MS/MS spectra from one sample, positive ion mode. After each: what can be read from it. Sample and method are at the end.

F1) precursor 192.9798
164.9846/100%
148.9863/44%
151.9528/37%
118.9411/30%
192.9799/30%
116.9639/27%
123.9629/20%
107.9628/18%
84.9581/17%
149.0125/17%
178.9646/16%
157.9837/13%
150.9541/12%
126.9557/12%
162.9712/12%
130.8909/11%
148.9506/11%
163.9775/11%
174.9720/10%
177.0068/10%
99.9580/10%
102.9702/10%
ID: Mass differences fit CO to 164.9846. No confident formula. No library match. Retention time: 135 s.

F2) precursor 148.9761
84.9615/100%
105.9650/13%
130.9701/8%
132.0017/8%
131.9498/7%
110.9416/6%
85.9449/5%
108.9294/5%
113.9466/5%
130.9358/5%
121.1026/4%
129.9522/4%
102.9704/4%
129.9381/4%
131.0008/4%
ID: Probably not a sample metabolite as such: iron adduct ion, FeC2H7NO3+. A better scan would help confirm this. (p = 0.94). Retention time: 142 s.

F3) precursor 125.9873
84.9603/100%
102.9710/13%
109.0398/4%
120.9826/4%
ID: Probably not a sample metabolite as such: calcium adduct ion, CaC3H4NO2+. (p = 0.65). Retention time: 162 s.

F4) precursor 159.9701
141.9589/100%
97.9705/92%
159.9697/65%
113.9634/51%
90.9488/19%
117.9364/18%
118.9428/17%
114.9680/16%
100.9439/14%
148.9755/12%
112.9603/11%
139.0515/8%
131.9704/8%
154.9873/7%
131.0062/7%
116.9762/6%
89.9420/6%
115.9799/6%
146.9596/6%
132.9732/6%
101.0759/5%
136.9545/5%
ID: Likely inorganic or metal-containing ion. (p = 0.80). Retention time: 158 s.

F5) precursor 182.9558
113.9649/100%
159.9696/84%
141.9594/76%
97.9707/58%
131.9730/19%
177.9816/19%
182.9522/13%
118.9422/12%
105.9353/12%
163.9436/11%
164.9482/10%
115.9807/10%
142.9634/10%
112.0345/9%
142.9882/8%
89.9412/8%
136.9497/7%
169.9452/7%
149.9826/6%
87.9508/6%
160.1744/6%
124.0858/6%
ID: Likely inorganic or metal-containing ion. (p = 0.80). Retention time: 148 s.

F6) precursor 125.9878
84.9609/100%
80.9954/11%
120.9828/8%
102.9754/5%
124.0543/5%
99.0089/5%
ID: Likely inorganic or metal-containing ion. A better scan would help confirm this. (p = 0.71). Retention time: 127 s.

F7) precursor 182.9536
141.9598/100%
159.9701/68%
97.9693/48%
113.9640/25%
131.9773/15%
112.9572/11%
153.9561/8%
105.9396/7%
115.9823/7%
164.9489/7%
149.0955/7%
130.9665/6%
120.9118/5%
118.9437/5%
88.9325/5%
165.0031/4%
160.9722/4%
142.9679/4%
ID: Likely inorganic or metal-containing ion. (p = 0.80). Retention time: 144 s.

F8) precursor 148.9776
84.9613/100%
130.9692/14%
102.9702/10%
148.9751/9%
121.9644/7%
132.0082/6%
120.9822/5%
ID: Probably not a sample metabolite as such: iron adduct ion, FeC2H7NO3+. (p = 0.96). Retention time: 144 s.

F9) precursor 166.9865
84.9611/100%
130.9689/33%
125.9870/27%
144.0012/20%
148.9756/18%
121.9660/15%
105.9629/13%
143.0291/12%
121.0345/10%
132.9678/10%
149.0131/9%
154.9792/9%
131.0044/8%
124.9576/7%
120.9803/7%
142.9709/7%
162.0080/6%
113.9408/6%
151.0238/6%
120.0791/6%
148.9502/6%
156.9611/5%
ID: Likely inorganic or metal-containing ion. (p = 0.80). Retention time: 161 s.

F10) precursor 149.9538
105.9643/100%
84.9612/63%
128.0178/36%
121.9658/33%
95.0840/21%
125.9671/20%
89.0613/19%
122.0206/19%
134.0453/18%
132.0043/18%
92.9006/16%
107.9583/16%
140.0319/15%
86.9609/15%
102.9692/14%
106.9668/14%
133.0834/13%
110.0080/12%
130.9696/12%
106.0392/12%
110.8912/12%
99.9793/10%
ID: Likely inorganic or metal-containing ion. A better scan would help confirm this. (p = 0.63). Retention time: 167 s.

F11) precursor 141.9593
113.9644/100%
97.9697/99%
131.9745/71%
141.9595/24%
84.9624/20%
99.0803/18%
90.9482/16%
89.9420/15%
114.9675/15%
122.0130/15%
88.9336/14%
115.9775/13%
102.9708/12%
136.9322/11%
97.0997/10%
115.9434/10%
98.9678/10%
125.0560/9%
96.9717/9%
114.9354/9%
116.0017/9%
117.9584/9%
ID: Likely inorganic or metal-containing ion. (p = 0.80). Retention time: 161 s.

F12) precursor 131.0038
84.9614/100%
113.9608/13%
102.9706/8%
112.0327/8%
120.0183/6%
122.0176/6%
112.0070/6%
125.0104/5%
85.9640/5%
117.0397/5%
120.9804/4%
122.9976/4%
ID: Likely inorganic or metal-containing ion. (p = 0.80). Retention time: 128 s.

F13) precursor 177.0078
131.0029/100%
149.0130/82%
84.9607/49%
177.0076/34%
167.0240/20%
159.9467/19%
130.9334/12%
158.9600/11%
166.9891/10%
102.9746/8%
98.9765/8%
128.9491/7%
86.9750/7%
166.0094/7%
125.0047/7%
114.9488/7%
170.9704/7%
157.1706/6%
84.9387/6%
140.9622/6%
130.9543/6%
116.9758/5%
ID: Probably not a sample metabolite as such: iron adduct ion, FeC4H11NO3+. (p = 0.80). Retention time: 140 s.

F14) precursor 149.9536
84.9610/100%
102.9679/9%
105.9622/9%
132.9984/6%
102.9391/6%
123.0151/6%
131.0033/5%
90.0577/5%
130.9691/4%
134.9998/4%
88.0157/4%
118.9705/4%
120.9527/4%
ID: Likely inorganic or metal-containing ion. (p = 0.80). Retention time: 138 s.

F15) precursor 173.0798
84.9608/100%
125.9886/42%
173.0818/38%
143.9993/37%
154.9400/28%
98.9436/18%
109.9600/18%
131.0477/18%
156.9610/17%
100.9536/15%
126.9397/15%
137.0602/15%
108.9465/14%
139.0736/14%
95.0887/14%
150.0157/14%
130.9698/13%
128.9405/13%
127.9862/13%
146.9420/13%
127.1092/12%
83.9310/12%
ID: Likely inorganic or metal-containing ion. A better scan would help confirm this. (p = 0.74). Retention time: 150 s.

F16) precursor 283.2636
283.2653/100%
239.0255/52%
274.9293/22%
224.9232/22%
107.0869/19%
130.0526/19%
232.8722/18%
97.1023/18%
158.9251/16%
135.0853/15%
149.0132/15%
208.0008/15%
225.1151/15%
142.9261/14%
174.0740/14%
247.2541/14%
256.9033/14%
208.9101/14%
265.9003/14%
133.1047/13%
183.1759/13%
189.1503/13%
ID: Ion formula probably C18H35O2+. Some main peaks are unassigned, so the spectrum may be mixed. Retention time: 160 s.

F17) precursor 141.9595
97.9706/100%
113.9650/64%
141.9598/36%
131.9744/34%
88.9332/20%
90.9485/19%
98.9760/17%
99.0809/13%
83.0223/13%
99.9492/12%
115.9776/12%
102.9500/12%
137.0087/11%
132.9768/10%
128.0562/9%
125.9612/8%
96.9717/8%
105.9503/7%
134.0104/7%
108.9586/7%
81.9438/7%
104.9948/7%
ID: Likely inorganic or metal-containing ion. (p = 0.80). Retention time: 127 s.

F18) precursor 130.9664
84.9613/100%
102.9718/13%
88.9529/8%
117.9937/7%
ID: Likely inorganic or metal-containing ion. A better scan would help confirm this. (p = 0.75). Retention time: 147 s.

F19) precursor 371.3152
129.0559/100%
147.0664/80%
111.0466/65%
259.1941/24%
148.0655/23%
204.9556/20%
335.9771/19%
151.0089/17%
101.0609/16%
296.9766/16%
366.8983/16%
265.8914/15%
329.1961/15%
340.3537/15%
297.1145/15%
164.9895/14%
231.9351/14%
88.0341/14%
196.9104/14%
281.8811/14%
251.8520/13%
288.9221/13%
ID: Composition C22H43O4+; not identified further. Some main peaks are unassigned, so the spectrum may be mixed. Retention time: 159 s.

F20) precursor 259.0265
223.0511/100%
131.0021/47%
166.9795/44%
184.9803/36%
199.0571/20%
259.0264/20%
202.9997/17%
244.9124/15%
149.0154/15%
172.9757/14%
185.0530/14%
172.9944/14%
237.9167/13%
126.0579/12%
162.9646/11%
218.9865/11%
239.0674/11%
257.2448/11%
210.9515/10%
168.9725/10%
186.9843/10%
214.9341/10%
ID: Ion formula probably C13H8ClN2O2+. Retention time: 166 s.

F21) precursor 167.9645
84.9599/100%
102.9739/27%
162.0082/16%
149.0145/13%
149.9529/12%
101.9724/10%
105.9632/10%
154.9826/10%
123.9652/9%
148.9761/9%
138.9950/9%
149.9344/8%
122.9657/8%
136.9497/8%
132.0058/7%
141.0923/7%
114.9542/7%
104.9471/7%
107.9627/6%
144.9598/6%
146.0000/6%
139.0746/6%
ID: Likely inorganic or metal-containing ion. A better scan would help confirm this. (p = 0.78). Retention time: 163 s.

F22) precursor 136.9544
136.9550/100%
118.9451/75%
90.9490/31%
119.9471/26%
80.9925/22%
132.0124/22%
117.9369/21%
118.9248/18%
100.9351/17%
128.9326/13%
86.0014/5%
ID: Likely inorganic or metal-containing ion. A better scan would help confirm this. (p = 0.72). Retention time: 131 s.

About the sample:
Source: Mus musculus
Mass spectrometer: maXis 4G
This injection: extract: methanol; material: portal vein blood plasma; dose: 10x dilution; setting: germ-free
Study: GF vs SPF murine portal peripheral blood
Keywords: blood, mouse, bile acids, portal, peripheral, SPF
